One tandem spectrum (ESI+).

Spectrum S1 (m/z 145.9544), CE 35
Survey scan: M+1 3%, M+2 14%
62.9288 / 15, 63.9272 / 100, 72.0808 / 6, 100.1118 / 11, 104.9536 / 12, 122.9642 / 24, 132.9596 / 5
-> Reads as inorganic or metal-containing ion. (p = 0.80). RT = 779 s

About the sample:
Organism: Homo sapiens
Instrument: Thermo Orbitrap Fusion Lumos Tribrid
Treatment: CD19 CAR T cell therapy
Time: day 28 after CAR T infusion
Clinical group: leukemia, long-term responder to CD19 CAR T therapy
Material: bone marrow serum
Method: reversed-phase positive
Sample: outcome: Long-term responders
Study: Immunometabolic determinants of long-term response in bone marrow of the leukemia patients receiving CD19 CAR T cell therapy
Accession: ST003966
